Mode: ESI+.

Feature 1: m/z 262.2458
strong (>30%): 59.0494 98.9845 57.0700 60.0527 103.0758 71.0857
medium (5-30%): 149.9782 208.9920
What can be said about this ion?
Tentatively 1-[2-(2-methoxyethoxy)ethoxy]decane, CCCCCCCCCCOCCOCCOC or a related isomer (C15H32O3, [M+H]+). Likely class: Organooxygen compounds. The selected precursor is its M+1 isotope peak. Retention 388 s. Energy setting: 35.

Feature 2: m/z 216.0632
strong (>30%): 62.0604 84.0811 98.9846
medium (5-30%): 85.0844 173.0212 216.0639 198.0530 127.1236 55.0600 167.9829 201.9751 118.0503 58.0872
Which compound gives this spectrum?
Tentatively glycerol-3-phosphoethanolamine, NCCOP(=O)(O)OCC(O)CO (C5H14NO6P, [M+H]+). Retention 388 s. Energy setting: 35.
Annotated peaks: 216.0639 C5H15NO6P+ precursor; 198.0530 C5H13NO5P+ loss of H2O; 173.0212 C3H10O6P+ loss of C2H5N; 118.0503 C4H8NO3+ loss of CH7O3P; 98.9846 H4O4P+; 84.0811 C5H10N+; 62.0604 C2H8NO+
Possible structures for C5H14NO6P [M+H]+ (probability): glycerol-3-phosphoethanolamine, NCCOP(=O)(O)OCC(O)CO: 0.65; other: 0.35

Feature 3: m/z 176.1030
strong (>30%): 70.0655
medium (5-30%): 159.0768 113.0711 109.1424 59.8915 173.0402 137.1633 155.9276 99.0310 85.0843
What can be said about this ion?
Tentatively Citrulline, NC(=O)NCCCC(N)C(=O)O (C6H13N3O3, [M+H]+). This scan alone may not settle the call. Retention 389 s. Energy setting: 35.
Annotated peaks: 159.0768 C6H11N2O3+ loss of NH3; 113.0711 C5H9N2O+ loss of CH5NO2; 70.0655 C4H8N+
Possible structures for C6H13N3O3 [M+H]+ (probability): Citrulline, NC(=O)NCCCC(N)C(=O)O: 0.57; other: 0.43

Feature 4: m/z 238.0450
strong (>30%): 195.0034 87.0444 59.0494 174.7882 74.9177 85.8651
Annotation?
Likely glycerol-3-phosphoethanolamine, NCCOP(=O)(O)OCC(O)CO (C5H14NO6P, [M+Na]+). Retention 390 s. Energy setting: 35.
Annotated peaks: 195.0034 C3H9NaO6P+ loss of C2H5N; 87.0444 C4H7O2+; 59.0494 C3H7O+
Possible structures for C5H14NO6P [M+Na]+ (probability): glycerol-3-phosphoethanolamine, NCCOP(=O)(O)OCC(O)CO: 0.82; other: 0.18

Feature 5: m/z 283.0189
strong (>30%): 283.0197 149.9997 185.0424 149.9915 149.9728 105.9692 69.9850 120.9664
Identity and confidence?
The ion is C6H13NaO9P+. This scan alone may not settle the call. Retention 390 s. Energy setting: 35.

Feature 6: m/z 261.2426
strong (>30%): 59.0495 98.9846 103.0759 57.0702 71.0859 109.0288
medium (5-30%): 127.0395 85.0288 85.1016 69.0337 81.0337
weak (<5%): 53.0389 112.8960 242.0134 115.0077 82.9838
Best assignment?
Tentatively 1-[2-(2-methoxyethoxy)ethoxy]decane, CCCCCCCCCCOCCOCCOC or a related isomer (C15H32O3, [M+H]+). Retention 391 s. Energy setting: 35.
Annotated peaks: 103.0759 C5H11O2+; 85.1016 C6H13+; 71.0859 C5H11+; 69.0337 C4H5O+; 59.0495 C3H7O+; 57.0702 C4H9+
Possible structures for C15H32O3 [M+H]+ (probability): 1-[2-(2-methoxyethoxy)ethoxy]decane, CCCCCCCCCCOCCOCCOC: 0.63; other: 0.37

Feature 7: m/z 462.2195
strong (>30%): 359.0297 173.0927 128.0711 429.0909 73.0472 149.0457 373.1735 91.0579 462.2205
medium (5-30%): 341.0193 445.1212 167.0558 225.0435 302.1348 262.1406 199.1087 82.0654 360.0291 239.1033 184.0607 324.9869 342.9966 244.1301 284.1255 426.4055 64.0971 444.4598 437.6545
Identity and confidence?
Likely siloxane background ion. Retention 391 s. Energy setting: 35.

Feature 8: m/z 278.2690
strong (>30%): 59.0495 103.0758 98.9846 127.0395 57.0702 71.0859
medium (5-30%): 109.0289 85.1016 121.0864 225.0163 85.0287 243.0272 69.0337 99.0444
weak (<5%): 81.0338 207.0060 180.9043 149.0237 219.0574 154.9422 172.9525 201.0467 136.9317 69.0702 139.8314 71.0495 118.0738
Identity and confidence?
Tentatively 1-[2-(2-methoxyethoxy)ethoxy]decane, CCCCCCCCCCOCCOCCOC or a related isomer (C15H32O3, [M+NH4]+). Retention 391 s. Energy setting: 35.
Annotated peaks: 121.0864 C5H13O3+; 103.0758 C5H11O2+; 85.1016 C6H13+; 71.0859 C5H11+; 69.0337 C4H5O+; 59.0495 C3H7O+; 57.0702 C4H9+
Possible structures for C15H32O3 [M+NH4]+ (probability): 1-[2-(2-methoxyethoxy)ethoxy]decane, CCCCCCCCCCOCCOCCOC: 0.63; other: 0.37

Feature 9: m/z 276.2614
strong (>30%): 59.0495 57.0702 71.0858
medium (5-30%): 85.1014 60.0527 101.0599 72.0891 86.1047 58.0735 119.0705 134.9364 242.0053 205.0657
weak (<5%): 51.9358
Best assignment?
Likely formula C16H34O3 ([M+H]+, ion C16H35O3+). The selected precursor is its M+1 isotope peak. Retention 391 s. Energy setting: 35.

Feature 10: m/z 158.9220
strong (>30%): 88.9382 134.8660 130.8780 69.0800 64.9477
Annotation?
Likely inorganic or metal-containing ion. Retention 392 s. Energy setting: 35.

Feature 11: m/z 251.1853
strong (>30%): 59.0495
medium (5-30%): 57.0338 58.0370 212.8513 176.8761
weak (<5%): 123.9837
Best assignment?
Tentatively Tetrapropylene glycol, CC(O)COC(C)COC(C)COC(C)CO (C12H26O5, [M+H]+). Retention 393 s. Energy setting: 35.
Annotated peaks: 59.0495 C3H7O+; 57.0338 C3H5O+
Possible structures for C12H26O5 [M+H]+ (probability): Tetrapropylene glycol, CC(O)COC(C)COC(C)COC(C)CO: 0.52; CC(O)COC(C)COCC(C)OCC(C)O: 0.06; 1-[2-[2-(2-hydroxypropoxy)propoxy]propoxy]propan-2-ol, CC(O)COCC(C)OCC(C)OCC(C)O: 0.05; CC(O)COCC(C)OC(C)COCC(C)O: 0.05; 3-[3-[3-(3-hydroxypropoxy)propoxy]propoxy]propan-1-ol, OCCCOCCCOCCCOCCCO: 0.05; other: 0.27

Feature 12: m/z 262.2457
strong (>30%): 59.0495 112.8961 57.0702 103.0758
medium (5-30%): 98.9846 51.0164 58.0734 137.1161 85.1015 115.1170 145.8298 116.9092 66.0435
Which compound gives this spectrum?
Tentatively 1-[2-(2-methoxyethoxy)ethoxy]decane, CCCCCCCCCCOCCOCCOC or a related isomer (C15H32O3, [M+H]+). Likely class: Organooxygen compounds. The selected precursor is its M+1 isotope peak. Retention 393 s. Energy setting: 35.

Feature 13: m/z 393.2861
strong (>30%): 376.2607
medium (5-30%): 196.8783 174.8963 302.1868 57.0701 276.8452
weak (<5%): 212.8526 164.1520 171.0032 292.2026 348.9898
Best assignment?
Tentative composition C21H37N4O3+. This scan alone may not settle the call. Retention 393 s. Energy setting: 35.
Annotated peaks: 376.2607 C21H34N3O3+ loss of NH3; 292.2026 C16H26N3O2+; 57.0701 C4H9+

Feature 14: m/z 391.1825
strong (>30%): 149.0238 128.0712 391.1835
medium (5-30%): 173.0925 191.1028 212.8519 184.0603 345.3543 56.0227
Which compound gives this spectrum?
Likely formula C15H26N4O8 ([M+H]+, ion C15H27N4O8+). Retention 394 s. Energy setting: 35.
Annotated peaks: 391.1835 C15H27N4O8+ precursor; 191.1028 C7H15N2O4+; 173.0925 C7H13N2O3+; 149.0238 C8H5O3+; 128.0712 C6H10NO2+
Possible structures for C15H26N4O8 [M+H]+ (probability): alanyl-gamma-glutamyl-meso-diaminopimelic acid, CC(N)C(=O)NC(CCC(=O)NC(CCCC(N)C(=O)O)C(=O)O)C(=O)O: 0.43; CC(N)C(=O)NC(CCC(=O)O)C(=O)NC(CCCC(N)C(=O)O)C(=O)O: 0.06; other: 0.51

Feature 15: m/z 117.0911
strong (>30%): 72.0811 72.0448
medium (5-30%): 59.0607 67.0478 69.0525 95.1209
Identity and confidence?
Tentative composition C6H13O2+. Much of the strong signal is not assigned to this ion. Retention 395 s. Energy setting: 35.

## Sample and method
Source: Vibrio cholerae
Instrument: Thermo Fusion Orbitrap
Material: bacterial cells
Strain: N16961 background
Method: hilic pos
Data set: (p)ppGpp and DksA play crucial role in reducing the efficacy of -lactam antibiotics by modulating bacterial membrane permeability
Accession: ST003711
